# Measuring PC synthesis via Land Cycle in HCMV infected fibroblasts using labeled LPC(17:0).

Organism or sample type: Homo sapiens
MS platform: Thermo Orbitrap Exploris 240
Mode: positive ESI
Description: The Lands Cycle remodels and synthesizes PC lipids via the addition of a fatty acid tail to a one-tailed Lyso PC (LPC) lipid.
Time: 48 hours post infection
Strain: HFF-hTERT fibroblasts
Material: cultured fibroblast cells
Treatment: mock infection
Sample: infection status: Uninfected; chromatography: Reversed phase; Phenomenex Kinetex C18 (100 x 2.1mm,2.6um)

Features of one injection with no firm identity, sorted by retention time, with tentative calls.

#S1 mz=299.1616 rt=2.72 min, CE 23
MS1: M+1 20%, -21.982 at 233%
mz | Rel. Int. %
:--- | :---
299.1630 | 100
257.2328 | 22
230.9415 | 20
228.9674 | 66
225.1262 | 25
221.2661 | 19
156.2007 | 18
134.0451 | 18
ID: Ion formula probably C17H24NaO3+. This ion alone may not settle the call.

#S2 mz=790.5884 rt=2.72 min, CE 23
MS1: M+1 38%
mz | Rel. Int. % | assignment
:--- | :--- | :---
494.1750 | 20 | 
471.6606 | 21 | 
228.9657 | 29 | 
202.0888 | 35 | 
175.1333 | 43 | C9H19O3+
142.9159 | 23 | 
117.0908 | 100 | C6H13O2+
ID: [M+NH4]+ of C39H80O14, probably CC(O)COC(C)COC(C)COC(C)COC(C)COC(C)COC(C)COC(C)COC(C)COC(C)COC(C)COC(C)COC(C)CO. Class: Organooxygen compounds. This scan alone may not settle the call. (p = 0.71).
Structure candidates for C39H80O14 [M+NH4]+, most likely first: CC(O)COC(C)COC(C)COC(C)COC(C)COC(C)COC(C)COC(C)COC(C)COC(C)COC(C)COC(C)COC(C)CO 0.71; something else 0.29

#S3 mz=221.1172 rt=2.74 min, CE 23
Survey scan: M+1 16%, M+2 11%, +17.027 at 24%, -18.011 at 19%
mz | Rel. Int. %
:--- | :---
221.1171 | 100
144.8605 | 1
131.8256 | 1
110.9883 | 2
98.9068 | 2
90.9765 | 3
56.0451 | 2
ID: Ion formula probably C13H17O3+. This scan alone may not settle the call.

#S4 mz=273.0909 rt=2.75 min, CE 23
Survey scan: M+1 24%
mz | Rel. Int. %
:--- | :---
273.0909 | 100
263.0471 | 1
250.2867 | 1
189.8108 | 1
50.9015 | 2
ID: Ion formula probably C19H13O2+. This scan alone may not settle the call.

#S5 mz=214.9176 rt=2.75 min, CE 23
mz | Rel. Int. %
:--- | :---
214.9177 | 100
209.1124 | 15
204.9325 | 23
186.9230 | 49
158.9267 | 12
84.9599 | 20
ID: Reads as inorganic or metal-containing ion. This scan alone may not settle the call. (p = 0.78) The spectrum may be mixed.

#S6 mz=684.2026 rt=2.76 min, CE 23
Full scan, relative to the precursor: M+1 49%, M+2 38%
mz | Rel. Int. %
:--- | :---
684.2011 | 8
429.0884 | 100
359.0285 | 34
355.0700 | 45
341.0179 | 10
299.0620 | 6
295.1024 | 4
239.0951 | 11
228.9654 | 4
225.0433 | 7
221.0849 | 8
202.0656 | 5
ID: Reads as siloxane background ion. (p = 0.95)

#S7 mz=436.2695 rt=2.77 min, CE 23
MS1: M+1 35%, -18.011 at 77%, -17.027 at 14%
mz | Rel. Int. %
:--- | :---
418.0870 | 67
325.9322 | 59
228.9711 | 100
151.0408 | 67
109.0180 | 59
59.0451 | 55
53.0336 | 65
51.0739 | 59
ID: Ion formula probably C24H38NO6+. This ion alone may not settle the call. Some main peaks are unassigned, so the spectrum may be mixed.

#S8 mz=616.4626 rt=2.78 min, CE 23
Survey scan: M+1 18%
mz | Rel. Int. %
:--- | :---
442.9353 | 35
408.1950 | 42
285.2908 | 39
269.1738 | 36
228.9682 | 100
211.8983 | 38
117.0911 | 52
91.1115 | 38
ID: Ion formula C30H66NO11+; adduct and structure open. This scan alone may not settle the call.

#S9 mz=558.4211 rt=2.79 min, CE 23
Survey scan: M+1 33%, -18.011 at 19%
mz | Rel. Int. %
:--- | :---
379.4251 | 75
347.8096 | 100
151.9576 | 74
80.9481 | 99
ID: Ion formula C27H60NO10+; adduct and structure open. This scan alone may not settle the call. Some main peaks are unassigned, so the spectrum may be mixed.

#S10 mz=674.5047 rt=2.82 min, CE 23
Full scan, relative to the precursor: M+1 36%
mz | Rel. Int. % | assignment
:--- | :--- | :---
412.4866 | 20 | 
233.1747 | 41 | C12H25O4+
228.9731 | 27 | 
228.9601 | 51 | 
192.9000 | 18 | 
175.1332 | 42 | C9H19O3+
133.0856 | 23 | C6H13O3+
117.0909 | 100 | C6H13O2+
106.9747 | 20 | 
ID: [M+NH4]+ of C33H68O12, probably PPG (11), CC(O)COC(C)COC(C)COC(C)COC(C)COC(C)COC(C)COC(C)COC(C)COC(C)COC(C)CO. This scan alone may not settle the call. (p = 0.76).
Structure candidates for C33H68O12 [M+NH4]+, most likely first: PPG (11), CC(O)COC(C)COC(C)COC(C)COC(C)COC(C)COC(C)COC(C)COC(C)COC(C)COC(C)CO 0.76; something else 0.24

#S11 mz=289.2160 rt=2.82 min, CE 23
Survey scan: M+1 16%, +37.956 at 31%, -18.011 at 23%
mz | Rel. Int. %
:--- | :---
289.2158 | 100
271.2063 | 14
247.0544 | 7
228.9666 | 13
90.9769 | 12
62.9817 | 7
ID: Ion formula C19H29O2+; adduct and structure open.

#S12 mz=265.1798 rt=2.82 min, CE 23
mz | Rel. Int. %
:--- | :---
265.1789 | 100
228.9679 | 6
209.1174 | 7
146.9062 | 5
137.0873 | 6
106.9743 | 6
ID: Ion formula probably C16H25O3+. The spectrum may be mixed.

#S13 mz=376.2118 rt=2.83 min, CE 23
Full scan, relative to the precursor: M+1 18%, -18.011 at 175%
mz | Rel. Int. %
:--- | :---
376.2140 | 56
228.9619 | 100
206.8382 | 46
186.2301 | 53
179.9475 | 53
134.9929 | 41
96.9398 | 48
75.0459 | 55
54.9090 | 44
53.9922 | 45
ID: Ion formula probably C21H30NO5+. This ion alone may not settle the call. Some main peaks are unassigned, so the spectrum may be mixed.

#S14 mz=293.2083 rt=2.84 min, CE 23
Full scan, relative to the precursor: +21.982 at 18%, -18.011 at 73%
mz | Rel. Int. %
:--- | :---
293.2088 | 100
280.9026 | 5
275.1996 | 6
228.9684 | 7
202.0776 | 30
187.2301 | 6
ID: Ion formula probably C16H30NaO3+. This ion alone may not settle the call.

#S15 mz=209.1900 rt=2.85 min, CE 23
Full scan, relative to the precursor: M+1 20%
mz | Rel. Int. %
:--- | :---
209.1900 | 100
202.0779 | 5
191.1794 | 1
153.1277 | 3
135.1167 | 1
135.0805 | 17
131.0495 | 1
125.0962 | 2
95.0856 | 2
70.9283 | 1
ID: Ion formula probably C14H25O+. This scan alone may not settle the call.

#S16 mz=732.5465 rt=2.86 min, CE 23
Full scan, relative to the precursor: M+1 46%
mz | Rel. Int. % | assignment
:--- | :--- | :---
233.1750 | 24 | C12H25O4+
228.9629 | 21 | 
208.1615 | 15 | 
202.0776 | 78 | C16H10+•
193.9109 | 17 | 
175.1328 | 68 | C9H19O3+
120.1002 | 15 | 
117.0911 | 100 | C6H13O2+
115.0760 | 14 | C6H11O2+
ID: [M+NH4]+ of C36H74O13; probably PPG (12), CC(O)COC(C)COC(C)COC(C)COC(C)COC(C)COC(C)COC(C)COC(C)COC(C)COC(C)COC(C)CO or a near isomer. Class: Organooxygen compounds. (p = 0.76).
Structure candidates for C36H74O13 [M+NH4]+, most likely first: PPG (12), CC(O)COC(C)COC(C)COC(C)COC(C)COC(C)COC(C)COC(C)COC(C)COC(C)COC(C)COC(C)CO 0.44; something else 0.56

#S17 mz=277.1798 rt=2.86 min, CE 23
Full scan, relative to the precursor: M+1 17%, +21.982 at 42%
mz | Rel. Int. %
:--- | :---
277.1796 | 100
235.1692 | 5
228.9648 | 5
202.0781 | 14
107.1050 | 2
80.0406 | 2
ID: Ion formula probably C17H25O3+. This scan alone may not settle the call.

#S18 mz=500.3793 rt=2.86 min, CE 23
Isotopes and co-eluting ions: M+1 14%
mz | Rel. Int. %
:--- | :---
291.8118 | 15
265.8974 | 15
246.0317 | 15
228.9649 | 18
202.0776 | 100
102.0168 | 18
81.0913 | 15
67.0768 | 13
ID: Ion formula C24H54NO9+; adduct and structure open. This scan alone may not settle the call.

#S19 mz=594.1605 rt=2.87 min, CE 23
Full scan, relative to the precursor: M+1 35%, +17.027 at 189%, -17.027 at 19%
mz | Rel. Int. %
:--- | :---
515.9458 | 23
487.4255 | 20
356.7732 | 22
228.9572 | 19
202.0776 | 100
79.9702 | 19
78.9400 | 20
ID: Ion formula probably C30H28NO12+. This scan alone may not settle the call. Some main peaks are unassigned, so the spectrum may be mixed.

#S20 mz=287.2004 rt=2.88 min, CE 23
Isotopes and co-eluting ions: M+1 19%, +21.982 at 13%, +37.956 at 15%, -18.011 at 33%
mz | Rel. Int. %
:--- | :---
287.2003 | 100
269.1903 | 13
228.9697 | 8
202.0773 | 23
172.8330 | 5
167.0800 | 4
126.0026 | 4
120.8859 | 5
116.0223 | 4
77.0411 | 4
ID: Ion formula probably C19H27O2+. This scan alone may not settle the call.

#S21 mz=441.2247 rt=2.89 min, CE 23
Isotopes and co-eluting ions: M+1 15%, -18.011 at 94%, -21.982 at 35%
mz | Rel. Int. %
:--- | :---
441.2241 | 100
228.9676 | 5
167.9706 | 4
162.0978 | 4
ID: Ion formula C24H34NaO6+; adduct and structure open. This scan alone may not settle the call.

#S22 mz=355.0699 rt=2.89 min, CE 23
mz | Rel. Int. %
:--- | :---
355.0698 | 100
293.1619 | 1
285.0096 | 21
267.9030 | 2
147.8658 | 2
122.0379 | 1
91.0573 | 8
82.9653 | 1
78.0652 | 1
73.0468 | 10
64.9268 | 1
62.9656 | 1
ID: Reads as siloxane background ion. (p = 0.95)

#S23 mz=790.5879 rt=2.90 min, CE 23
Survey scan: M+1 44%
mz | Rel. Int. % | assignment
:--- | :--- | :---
544.7437 | 32 | 
470.8439 | 26 | 
356.2612 | 27 | 
272.2006 | 27 | C18H26NO+
233.1751 | 53 | C12H25O4+
228.9701 | 30 | 
198.2128 | 25 | 
175.1331 | 66 | C9H19O3+
117.0913 | 100 | C6H13O2+
97.9181 | 31 | 
ID: Ion formula probably C39H84NO14+. This scan alone may not settle the call. (p = 0.80)

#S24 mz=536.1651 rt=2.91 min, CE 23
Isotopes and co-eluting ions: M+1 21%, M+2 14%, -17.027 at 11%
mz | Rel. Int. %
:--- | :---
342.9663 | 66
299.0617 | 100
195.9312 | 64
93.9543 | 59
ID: Reads as siloxane background ion. This scan alone may not settle the call. (p = 0.93)

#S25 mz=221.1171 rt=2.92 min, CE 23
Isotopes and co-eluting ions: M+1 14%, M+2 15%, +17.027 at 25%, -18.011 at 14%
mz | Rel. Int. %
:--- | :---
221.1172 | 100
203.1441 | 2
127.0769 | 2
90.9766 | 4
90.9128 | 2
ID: Ion formula probably C13H17O3+. This scan alone may not settle the call.
